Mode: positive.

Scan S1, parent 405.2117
strong (>30%): 249.111 227.129 [C12H19O4+] 217.146 [C11H21O4+] 157.088 151.076 [C9H11O2+] 149.098 [C10H13O+] 149.061 [C9H9O2+] 143.072 [C7H11O3+] 131.087 [C10H11+] 125.098 125.063 123.082 [C8H11O+] 107.086 [C8H11+]
medium (5-30%): 243.124 [C12H19O5+] 213.113 [C11H17O4+] 199.098 [C10H15O4+] 141.092 [C8H13O2+] 95.088
Which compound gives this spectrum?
Ion formula probably C19H33O9+. RT 268 s.

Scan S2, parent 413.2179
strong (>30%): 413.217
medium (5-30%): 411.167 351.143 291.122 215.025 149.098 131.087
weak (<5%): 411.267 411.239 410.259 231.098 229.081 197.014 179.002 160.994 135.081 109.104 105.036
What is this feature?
Ion formula probably C19H34NaO8+. Another ion of the same compound would help confirm this. RT 269 s.

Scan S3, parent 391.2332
strong (>30%): 373.224 [C19H33O7+ (H2O lost)] 355.213 [C19H31O6+ (2 H2O lost)] 245.140 [C12H21O5+] 231.124 [C11H19O5+] 227.129 [C12H19O4+] 217.146 [C11H21O4+] 213.114 [C11H17O4+] 203.130 [C10H19O4+] 189.115 175.097 [C8H15O4+] 171.103 [C9H15O3+] 157.088 [C8H13O3+] 139.077 [C8H11O2+] 125.098 [C8H13O+] 111.082 [C7H11O+] 107.087 [C8H11+] 97.103 [C7H13+] 83.087 [C6H11+]
Annotation?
Ion formula probably C19H35O8+. RT 270 s.

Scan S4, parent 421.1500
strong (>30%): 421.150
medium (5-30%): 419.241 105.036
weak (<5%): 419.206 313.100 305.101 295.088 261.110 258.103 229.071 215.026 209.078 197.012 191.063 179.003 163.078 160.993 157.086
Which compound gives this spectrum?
Composition C19H26NaO9+; not identified further. Another ion of the same compound would help confirm this. RT 274 s.

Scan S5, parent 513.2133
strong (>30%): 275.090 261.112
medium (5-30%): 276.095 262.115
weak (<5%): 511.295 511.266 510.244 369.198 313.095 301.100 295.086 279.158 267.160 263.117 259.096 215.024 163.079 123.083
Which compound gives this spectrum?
Likely formula C26H34O9 ([M+Na]+, ion C26H34NaO9+). Estimated probability 0.86. RT 288 s.

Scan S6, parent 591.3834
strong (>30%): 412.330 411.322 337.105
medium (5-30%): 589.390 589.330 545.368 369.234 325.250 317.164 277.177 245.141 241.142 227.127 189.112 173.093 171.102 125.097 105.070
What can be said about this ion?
Precursor loses C6H12O6 to 411.322. Formula: undetermined. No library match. RT 360 s.

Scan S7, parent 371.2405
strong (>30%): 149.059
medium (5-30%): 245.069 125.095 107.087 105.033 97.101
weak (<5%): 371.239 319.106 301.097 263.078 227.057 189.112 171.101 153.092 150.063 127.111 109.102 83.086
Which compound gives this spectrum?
Fragments with one fitting formula: 107.087 C8H11+, 97.101 C7H13+. Candidate ion formulas, none certain: C18H36NaO6+ 0.09. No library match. RT 370 s.

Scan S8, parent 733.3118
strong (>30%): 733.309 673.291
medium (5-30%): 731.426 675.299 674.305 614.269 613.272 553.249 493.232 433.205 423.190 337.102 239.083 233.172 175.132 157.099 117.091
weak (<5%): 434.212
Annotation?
Precursor loses C2H4O2 to 673.291, C6H12O6 to 553.249. Formula: undetermined. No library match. RT 379 s.

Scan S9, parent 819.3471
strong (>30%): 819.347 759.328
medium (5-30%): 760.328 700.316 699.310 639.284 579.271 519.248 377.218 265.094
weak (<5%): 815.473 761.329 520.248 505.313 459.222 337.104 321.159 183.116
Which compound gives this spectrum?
Precursor loses C2H4O2 to 759.328, C6H12O6 to 639.284. Formula: undetermined. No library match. RT 386 s.

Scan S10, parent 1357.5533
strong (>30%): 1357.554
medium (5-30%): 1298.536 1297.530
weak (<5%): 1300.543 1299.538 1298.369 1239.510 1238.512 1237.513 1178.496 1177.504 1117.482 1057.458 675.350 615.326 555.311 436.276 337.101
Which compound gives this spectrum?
Precursor loses C2H4O2 to 1297.530, C6H12O6 to 1177.504. Formula: undetermined. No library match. RT 390 s.

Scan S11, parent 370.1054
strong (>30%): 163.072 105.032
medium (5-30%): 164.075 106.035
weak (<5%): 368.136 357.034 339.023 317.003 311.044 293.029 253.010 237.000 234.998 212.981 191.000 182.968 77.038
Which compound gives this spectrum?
Candidate ion formulas, none certain: C16H18F2N3O3S+ 0.84. Top candidate: [M+H]+ of C16H17F2N3O3S. If C16H18F2N3O3S+: fragments: 253.010 C10H6FN2O3S+, 163.072 C6H12FN2S+. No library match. RT 406 s.

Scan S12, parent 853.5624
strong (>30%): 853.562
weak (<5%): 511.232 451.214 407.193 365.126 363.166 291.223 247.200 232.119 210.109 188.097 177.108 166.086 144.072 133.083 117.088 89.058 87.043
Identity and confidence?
Fragments with one fitting formula: 89.058 C4H9O2+, 87.043 C4H7O2+. Possible markers: 89.058 (polyethylene glycol unit). Formula: undetermined. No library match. RT 411 s.

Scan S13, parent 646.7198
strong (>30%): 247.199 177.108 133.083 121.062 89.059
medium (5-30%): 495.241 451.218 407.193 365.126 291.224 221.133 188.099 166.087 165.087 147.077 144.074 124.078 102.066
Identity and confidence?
Fragments with one fitting formula: 89.059 C4H9O2+. Possible markers: 89.059 (polyethylene glycol unit). Formula: undetermined. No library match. RT 411 s.

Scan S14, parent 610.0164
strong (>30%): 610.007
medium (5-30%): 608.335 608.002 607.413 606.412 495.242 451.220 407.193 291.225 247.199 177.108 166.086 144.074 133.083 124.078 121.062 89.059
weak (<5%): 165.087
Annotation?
Fragments with one fitting formula: 89.059 C4H9O2+. Possible markers: 89.059 (polyethylene glycol unit). Formula: undetermined. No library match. RT 413 s.

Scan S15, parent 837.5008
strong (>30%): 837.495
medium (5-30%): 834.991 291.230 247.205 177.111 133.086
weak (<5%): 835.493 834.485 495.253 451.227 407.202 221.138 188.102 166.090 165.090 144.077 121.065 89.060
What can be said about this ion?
Fragments with one fitting formula: 89.060 C4H9O2+. Possible markers: 89.060 (polyethylene glycol unit). Formula: undetermined. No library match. RT 415 s.

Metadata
MS platform: maXis
Study design: Test of swab sampling for the International Space Station project. Swabs were loaded at different dose levels and compared with transfer controls, plate blanks and pooled QC samples.
Material: swab
Data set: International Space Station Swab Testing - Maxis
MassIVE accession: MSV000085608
